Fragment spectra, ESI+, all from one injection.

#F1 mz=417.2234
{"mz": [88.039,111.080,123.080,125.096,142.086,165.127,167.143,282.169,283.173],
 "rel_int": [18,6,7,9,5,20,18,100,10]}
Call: Best ion formula, uncertain: C22H34NaO6+. A better scan would help confirm this. Some main peaks are unassigned, so the spectrum may be mixed. RT 3.6 min.

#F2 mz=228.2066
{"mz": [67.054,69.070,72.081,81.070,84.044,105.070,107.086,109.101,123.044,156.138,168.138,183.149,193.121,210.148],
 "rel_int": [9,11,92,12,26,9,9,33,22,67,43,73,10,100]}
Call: Composition C12H26N3O+; not identified further. A better scan would help confirm this. (p = 0.94). RT 3.5 min.
Fragment ions: 183.149: C10H19N2O+; 168.138: C10H18NO+; 156.138: C9H18NO+; 109.101: C8H13+; 107.086: C8H11+; 105.070: C8H9+; 84.044: C4H6NO+; 81.070: C6H9+; 72.081: C4H10N+; 69.070: C5H9+; 67.054: C5H7+

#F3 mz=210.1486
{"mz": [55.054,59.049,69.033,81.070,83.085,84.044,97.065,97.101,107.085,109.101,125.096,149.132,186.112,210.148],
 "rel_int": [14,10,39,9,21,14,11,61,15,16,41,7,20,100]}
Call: Best ion formula, uncertain: C12H20NO2+. (p = 0.78). RT 3.6 min.
Fragment ions: 210.148: precursor; 149.132: C11H17+; 125.096: C8H13O+; 109.101: C8H13+; 107.085: C8H11+; 97.101: C7H13+; 97.065: C6H9O+; 84.044: C4H6NO+; 83.085: C6H11+; 81.070: C6H9+; 69.033: C4H5O+; 59.049: C3H7O+; 55.054: C4H7+

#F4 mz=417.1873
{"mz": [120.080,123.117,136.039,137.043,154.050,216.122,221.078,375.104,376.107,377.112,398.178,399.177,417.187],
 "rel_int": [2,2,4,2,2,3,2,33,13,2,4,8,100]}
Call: Best ion formula, uncertain: C21H30NaO7+. A better scan would help confirm this. RT 3.5 min.

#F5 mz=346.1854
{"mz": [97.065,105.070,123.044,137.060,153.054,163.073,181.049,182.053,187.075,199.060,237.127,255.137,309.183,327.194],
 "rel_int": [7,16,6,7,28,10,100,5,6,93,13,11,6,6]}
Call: C16H28NO7+; most likely C16H24O7 as [M+NH4]+. No structure assigned. (p = 0.73). RT 3.7 min.
Fragment ions: 199.060: C9H11O5+; 187.075: C12H11O2+; 181.049: C9H9O4+; 153.054: C8H9O3+; 137.060: C8H9O2+; 123.044: C7H7O2+; 105.070: C8H9+; 97.065: C6H9O+

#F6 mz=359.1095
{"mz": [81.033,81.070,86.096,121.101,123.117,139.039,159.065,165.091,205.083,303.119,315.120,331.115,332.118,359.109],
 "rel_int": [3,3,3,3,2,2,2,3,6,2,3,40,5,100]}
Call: C17H20NaO7+; most likely C17H20O7 as [M+Na]+. No structure assigned. (p = 0.76). RT 3.6 min.
Fragment ions: 359.109: precursor; 331.115: C16H20NaO6+; 315.120: C16H20NaO5+; 303.119: C15H20NaO5+; 205.083: C10H14NaO3+; 165.091: C10H13O2+; 159.065: C7H11O4+; 139.039: C7H7O3+; 123.117: C9H15+; 81.070: C6H9+; 81.033: C5H5O+

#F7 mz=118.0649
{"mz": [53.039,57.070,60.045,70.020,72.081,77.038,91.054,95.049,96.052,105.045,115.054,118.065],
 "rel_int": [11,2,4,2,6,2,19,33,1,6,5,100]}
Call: Composition C8H8N+; not identified further. A better scan would help confirm this. RT 3.7 min.

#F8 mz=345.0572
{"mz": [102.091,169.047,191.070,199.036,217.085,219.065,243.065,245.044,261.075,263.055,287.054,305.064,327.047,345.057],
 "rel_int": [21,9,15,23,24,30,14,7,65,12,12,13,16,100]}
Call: Best ion formula, uncertain: C15H14NaO8+. A better scan would help confirm this. (p = 0.79). RT 3.6 min.
Fragment ions: 345.057: precursor; 327.047: C15H12NaO7+; 305.064: C15H13O7+; 287.054: C15H11O6+; 263.055: C13H11O6+; 261.075: C14H13O5+; 245.044: C13H9O5+; 243.065: C14H11O4+; 219.065: C12H11O4+; 217.085: C13H13O3+; 199.036: C10H8NaO3+; 191.070: C11H11O3+
Possible structures for C15H14O8 [M+Na]+ (probability): COc1cc(O)c(C(=O)O)c(C2=CC(=O)OC2(C)CC(=O)O)c1, p=19%; Altenuic acid IV, COc1cc(O)c(C(=O)O)c(C(=CC(=O)O)C(C)=CC(=O)O)c1, p=9%; something else, p=72%

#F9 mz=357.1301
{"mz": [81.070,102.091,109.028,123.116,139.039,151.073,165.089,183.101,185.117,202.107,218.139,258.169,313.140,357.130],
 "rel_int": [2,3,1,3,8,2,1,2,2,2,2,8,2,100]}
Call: Precursor loses CO2 to 313.140. Fragments with one fitting formula: 139.039 C7H7O3+, 123.116 C9H15+, 109.028 C6H5O2+, 102.091 C5H12NO+, 81.070 C6H9+. No formula scored well. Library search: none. RT 3.8 min.

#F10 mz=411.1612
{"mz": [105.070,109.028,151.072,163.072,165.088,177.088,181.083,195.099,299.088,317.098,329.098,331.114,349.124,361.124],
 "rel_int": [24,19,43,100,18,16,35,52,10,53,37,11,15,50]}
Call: C18H28NaO9+; most likely C18H28O9 as [M+Na]+. No structure assigned. This ion alone may not settle the call. (p = 0.79). RT 3.5 min.
Fragment ions: 349.124: C16H22NaO7+; 195.099: C9H16NaO3+; 181.083: C8H14NaO3+; 177.088: C9H14NaO2+; 165.088: C8H14NaO2+; 163.072: C8H12NaO2+; 151.072: C7H12NaO2+; 109.028: C6H5O2+; 105.070: C8H9+

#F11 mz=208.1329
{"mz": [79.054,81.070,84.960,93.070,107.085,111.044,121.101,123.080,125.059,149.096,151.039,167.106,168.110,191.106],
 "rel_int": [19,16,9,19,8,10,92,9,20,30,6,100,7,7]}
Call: Best ion formula, uncertain: C12H18NO2+. (p = 0.76). RT 3.4 min.
Fragment ions: 191.106: C12H15O2+; 167.106: C10H15O2+; 149.096: C10H13O+; 125.059: C7H9O2+; 123.080: C8H11O+; 111.044: C6H7O2+; 107.085: C8H11+; 93.070: C7H9+; 81.070: C6H9+; 79.054: C6H7+

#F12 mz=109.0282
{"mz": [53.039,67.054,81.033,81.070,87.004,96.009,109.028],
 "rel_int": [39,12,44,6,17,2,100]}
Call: [M+H-H2O]+ of C6H6O3; a weak lead is 5-Hydroxymethyl-2-furancarboxaldehyde, O=Cc1ccc(CO)o1 or something close to it. (p = 0.55). RT 3.6 min.
Fragment ions: 109.028: precursor; 81.033: C5H5O+; 53.039: C4H5+
Possible structures (probability): 5-Hydroxymethyl-2-furancarboxaldehyde, O=Cc1ccc(CO)o1 as [M+H-H2O]+, p=27%; 1,4-benzoquinone, O=C1C=CC(=O)C=C1 as [M+H]+, p=4%; something else, p=69%

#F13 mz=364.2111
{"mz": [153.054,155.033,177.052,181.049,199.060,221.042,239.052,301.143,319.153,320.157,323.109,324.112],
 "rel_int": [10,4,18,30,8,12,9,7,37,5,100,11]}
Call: Best ion formula, uncertain: C20H30NO5+. Some main peaks are unassigned, so the spectrum may be mixed. RT 3.7 min.

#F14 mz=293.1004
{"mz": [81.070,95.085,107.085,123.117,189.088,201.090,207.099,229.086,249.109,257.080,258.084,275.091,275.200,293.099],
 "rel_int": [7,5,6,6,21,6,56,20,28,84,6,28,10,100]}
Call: Best ion formula, uncertain: C13H18NaO6+. RT 3.8 min.

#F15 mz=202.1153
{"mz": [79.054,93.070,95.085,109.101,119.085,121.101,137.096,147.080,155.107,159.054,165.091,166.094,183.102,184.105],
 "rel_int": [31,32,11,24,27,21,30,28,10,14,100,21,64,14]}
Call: C10H17O4+; most likely C10H16O4 as [M+H]+. No structure assigned. What was isolated is the M+1 isotope of that ion. (p = 0.86). RT 3.6 min.

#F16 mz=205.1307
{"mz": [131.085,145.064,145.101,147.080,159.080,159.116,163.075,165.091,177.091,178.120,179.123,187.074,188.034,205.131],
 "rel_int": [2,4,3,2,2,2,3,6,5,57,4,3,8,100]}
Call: Best ion formula, uncertain: C10H18N2NaO+. A better scan would help confirm this. (p = 0.83). RT 3.5 min.
Fragment ions: 205.131: precursor; 178.120: C9H17NNaO+; 131.085: C10H11+

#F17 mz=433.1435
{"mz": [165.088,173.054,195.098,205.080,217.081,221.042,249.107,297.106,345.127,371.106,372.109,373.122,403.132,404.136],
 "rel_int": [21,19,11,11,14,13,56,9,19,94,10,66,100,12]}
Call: Precursor loses CH2O to 403.132, C2H4O2 to 373.122. No formula scored well. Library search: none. RT 3.6 min.

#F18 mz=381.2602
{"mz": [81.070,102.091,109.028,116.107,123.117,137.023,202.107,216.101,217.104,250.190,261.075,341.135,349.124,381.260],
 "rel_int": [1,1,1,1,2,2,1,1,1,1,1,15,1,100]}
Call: Best ion formula, uncertain: C20H38NaO5+. A better scan would help confirm this. RT 3.8 min.

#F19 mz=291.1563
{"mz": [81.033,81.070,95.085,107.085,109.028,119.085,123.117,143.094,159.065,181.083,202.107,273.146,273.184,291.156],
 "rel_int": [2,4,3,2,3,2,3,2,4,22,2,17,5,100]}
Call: C15H24NaO4+; most likely C15H24O4 as [M+Na]+. No structure assigned. (p = 0.85). RT 3.8 min.
Fragment ions: 291.156: precursor; 273.146: C15H22NaO3+; 181.083: C8H14NaO3+; 159.065: C7H11O4+; 123.117: C9H15+; 119.085: C9H11+; 109.028: C6H5O2+; 107.085: C8H11+; 95.085: C7H11+; 81.070: C6H9+; 81.033: C5H5O+

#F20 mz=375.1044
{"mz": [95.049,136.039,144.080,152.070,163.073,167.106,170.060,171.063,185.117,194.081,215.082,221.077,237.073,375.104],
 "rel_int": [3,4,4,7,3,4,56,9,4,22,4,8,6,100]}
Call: Best ion formula, uncertain: C17H20NaO8+. This ion alone may not settle the call. RT 3.5 min.

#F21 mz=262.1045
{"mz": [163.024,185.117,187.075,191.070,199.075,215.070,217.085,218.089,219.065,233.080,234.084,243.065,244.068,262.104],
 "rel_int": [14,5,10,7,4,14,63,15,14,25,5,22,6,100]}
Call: C12H17NNaO4+; most likely C12H17NO4 as [M+Na]+. No structure assigned. RT 3.6 min.

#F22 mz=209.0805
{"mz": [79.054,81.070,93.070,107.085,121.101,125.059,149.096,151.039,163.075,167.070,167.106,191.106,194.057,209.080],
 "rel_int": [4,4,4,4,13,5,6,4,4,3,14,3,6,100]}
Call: C11H13O4+; most likely C11H12O4 as [M+H]+. No structure assigned. (p = 0.89). RT 3.5 min.
Fragment ions: 209.080: precursor; 194.057: C10H10O4+•; 167.070: C9H11O3+; 163.075: C10H11O2+; 151.039: C8H7O3+; 125.059: C7H9O2+; 107.085: C8H11+; 93.070: C7H9+; 81.070: C6H9+; 79.054: C6H7+

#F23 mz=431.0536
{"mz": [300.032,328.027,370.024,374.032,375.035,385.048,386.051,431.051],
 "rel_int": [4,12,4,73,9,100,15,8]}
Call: C19H15N2O8S+; most likely C19H14N2O8S as [M+H]+. No structure assigned. Likely class: Carboxylic acids and derivatives. (p = 0.77). RT 3.8 min.
Fragment ions: 431.051: precursor; 385.048: C18H13N2O6S+; 374.032: C17H12NO7S+; 328.027: C16H10NO5S+; 300.032: C15H10NO4S+

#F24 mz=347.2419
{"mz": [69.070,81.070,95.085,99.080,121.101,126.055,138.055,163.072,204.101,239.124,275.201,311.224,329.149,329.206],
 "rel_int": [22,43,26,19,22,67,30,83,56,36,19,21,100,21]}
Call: Composition C18H35O6+; not identified further. A better scan would help confirm this. RT 3.8 min.

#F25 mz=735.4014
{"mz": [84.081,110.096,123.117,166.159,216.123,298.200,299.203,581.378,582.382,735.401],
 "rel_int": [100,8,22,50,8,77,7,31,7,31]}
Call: Fragments with one fitting formula: 166.159 C11H20N+, 123.117 C9H15+, 110.096 C7H12N+, 84.081 C5H10N+. No formula scored well. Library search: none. RT 3.5 min.

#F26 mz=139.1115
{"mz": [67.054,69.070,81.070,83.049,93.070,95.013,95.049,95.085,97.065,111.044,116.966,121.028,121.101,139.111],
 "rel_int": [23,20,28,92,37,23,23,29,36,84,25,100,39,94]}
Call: Composition C9H15O+; not identified further. (p = 1.00). RT 3.6 min.
Fragment ions: 139.111: precursor; 97.065: C6H9O+; 95.085: C7H11+; 95.049: C6H7O+; 93.070: C7H9+; 83.049: C5H7O+; 81.070: C6H9+; 69.070: C5H9+; 67.054: C5H7+
Possible structures for C9H14O [M+H]+ (probability): 2,4-Nonadienal, CCCCC=CC=CC=O, p=25%; something else, p=75%

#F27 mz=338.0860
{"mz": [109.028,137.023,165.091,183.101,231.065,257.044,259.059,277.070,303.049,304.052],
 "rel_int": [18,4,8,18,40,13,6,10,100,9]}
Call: [M+NH4]+ of C15H12O8; a weak lead is alternarian acid, COc1cc(O)c(C(=O)O)c(-c2c(C)cc(C(=O)O)oc2=O)c1 or something close to it. (p = 0.59). RT 3.5 min.
Fragment ions: 303.049: C15H11O7+; 277.070: C14H13O6+; 259.059: C14H11O5+; 257.044: C14H9O5+; 231.065: C13H11O4+; 165.091: C10H13O2+; 137.023: C7H5O3+; 109.028: C6H5O2+
Possible structures for C15H12O8 [M+NH4]+ (probability): alternarian acid, COc1cc(O)c(C(=O)O)c(-c2c(C)cc(C(=O)O)oc2=O)c1, p=39%; COc1cc(O)cc(-c2c(C)cc(C(=O)O)oc2=O)c1C(=O)O, p=6%; COc1cc(O)c2c(=O)oc(C(=O)O)c(C(C)=CC(=O)O)c2c1, p=5%; COc1cc(O)c(C(=O)O)c(-c2c(C)cc(=O)oc2C(=O)O)c1, p=3%; something else, p=47%

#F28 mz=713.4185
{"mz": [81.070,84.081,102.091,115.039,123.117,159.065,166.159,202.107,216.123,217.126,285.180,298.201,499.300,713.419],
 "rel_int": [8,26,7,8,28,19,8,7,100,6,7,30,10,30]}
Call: Best ion formula, uncertain: C36H61N2O12+. (p = 0.67). RT 3.5 min.
Fragment ions: 713.419: precursor; 499.300: C25H43N2O8+; 298.201: C16H28NO4+; 285.180: C14H25N2O4+; 216.123: C10H18NO4+; 202.107: C9H16NO4+; 166.159: C11H20N+; 159.065: C7H11O4+; 123.117: C9H15+; 115.039: C5H7O3+; 102.091: C5H12NO+; 84.081: C5H10N+; 81.070: C6H9+

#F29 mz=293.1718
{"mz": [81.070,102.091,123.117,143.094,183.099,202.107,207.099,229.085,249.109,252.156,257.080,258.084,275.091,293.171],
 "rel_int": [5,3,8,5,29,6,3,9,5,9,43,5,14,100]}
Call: Composition C15H26NaO4+; not identified further. This ion alone may not settle the call. RT 3.5 min.

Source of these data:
Sample origin: Alternaria
Instrument: Q Exactive
This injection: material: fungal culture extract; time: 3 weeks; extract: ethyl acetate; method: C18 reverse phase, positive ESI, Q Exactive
Dataset: Chemical and Genetic Fungal Diversity
Tags: LCMS, ALTERNARIA
